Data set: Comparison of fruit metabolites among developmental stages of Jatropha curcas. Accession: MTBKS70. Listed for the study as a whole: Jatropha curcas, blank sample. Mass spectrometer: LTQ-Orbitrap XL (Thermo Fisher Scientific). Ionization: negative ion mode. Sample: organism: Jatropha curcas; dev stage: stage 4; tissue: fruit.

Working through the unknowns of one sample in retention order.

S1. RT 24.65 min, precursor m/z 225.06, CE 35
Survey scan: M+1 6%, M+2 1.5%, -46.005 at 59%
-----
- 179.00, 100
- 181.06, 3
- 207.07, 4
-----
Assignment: Ion formula probably C7H13O8-. A better scan would help confirm this.

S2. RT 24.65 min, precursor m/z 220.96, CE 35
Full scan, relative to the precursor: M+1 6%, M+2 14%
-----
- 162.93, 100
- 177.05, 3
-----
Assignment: Ion formula C8H5Cl2O3-; adduct and structure open. The selected precursor is its M+2 isotope peak.

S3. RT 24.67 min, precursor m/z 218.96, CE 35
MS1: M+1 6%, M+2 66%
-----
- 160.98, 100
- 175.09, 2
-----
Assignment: Ion formula probably C8H5Cl2O3-. A better scan would help confirm this.

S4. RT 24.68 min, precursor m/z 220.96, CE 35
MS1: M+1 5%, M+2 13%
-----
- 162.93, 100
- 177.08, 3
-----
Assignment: Ion formula C8H5Cl2O3-; adduct and structure open. The selected precursor is its M+2 isotope peak.

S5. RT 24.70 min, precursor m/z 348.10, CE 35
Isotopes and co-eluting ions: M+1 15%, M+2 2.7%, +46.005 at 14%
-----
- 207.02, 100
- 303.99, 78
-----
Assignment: [M-H]- of C16H19N3O4S; a weak lead is Ampicillin, CC1(C)SC2C(NC(=O)C(N)c3ccccc3)C(=O)N2C1C(=O)O or something close to it. A better scan would help confirm this. Estimated probability 0.56.
Candidates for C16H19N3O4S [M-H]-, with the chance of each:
  Ampicillin, CC1(C)SC2C(NC(=O)C(N)c3ccccc3)C(=O)N2C1C(=O)O: 0.56
  CC1(C)SC2CN(NC(=O)Cc3ccccc3)C(=O)N2C1C(=O)O: 0.06
  Penicillin T, CC1(C)SC2C(NC(=O)Cc3ccc(N)cc3)C(=O)N2C1C(=O)O: 0.06
  cephradine, CC1=C(C(=O)O)N2C(=O)C(NC(=O)C(N)C3=CCC=CC3)C2SC1: 0.04
  not listed: 0.28

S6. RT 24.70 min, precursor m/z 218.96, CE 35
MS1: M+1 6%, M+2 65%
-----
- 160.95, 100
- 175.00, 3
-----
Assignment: Ion formula probably C8H5Cl2O3-. A better scan would help confirm this.

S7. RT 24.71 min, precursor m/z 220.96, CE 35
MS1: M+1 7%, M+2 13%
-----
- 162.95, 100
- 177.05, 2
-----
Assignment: Ion formula C8H5Cl2O3-; adduct and structure open. The selected precursor is its M+2 isotope peak.

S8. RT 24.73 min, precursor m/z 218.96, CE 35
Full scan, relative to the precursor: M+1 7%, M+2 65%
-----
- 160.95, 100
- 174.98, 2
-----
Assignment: Ion formula C8H5Cl2O3-; adduct and structure open. A better scan would help confirm this.

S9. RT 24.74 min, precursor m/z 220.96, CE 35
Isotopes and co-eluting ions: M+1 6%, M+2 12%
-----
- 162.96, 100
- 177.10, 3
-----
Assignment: Ion formula C8H5Cl2O3-; adduct and structure open. The selected precursor is its M+2 isotope peak.

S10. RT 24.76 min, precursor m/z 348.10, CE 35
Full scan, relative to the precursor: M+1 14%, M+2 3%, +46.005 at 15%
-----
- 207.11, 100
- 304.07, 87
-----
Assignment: Ion formula probably C16H18N3O4S-. A better scan would help confirm this.

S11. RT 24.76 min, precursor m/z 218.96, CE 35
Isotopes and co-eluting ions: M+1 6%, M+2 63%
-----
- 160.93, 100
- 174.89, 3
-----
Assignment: Ion formula C8H5Cl2O3-; adduct and structure open. A better scan would help confirm this.

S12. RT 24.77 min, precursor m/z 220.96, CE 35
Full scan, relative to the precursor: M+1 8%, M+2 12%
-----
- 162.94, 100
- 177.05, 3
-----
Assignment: Ion formula probably C8H5Cl2O3-. The selected precursor is its M+2 isotope peak.

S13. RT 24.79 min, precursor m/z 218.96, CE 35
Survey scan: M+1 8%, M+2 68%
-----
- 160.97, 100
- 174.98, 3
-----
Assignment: Ion formula C8H5Cl2O3-; adduct and structure open. A better scan would help confirm this.

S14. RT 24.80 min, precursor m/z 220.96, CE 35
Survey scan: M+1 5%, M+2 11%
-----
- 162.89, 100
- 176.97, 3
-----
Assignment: Ion formula C8H5Cl2O3-; adduct and structure open. The selected precursor is its M+2 isotope peak.

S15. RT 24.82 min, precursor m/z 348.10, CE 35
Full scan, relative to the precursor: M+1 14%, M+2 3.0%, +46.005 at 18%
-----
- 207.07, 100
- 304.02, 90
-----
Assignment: Ion formula probably C16H18N3O4S-. A better scan would help confirm this.

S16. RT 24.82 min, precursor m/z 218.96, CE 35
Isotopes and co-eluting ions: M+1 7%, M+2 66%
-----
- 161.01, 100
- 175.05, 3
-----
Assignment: Ion formula probably C8H5Cl2O3-. A better scan would help confirm this.

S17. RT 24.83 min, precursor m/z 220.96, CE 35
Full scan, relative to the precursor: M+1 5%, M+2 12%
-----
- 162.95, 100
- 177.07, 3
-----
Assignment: Ion formula C8H5Cl2O3-; adduct and structure open. The selected precursor is its M+2 isotope peak.

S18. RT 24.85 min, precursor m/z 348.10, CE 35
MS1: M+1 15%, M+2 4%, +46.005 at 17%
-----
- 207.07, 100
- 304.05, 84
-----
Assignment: Ion formula probably C16H18N3O4S-. A better scan would help confirm this.

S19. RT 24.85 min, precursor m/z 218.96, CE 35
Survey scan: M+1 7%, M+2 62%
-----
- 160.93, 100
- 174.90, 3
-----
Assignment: Ion formula C8H5Cl2O3-; adduct and structure open. A better scan would help confirm this.
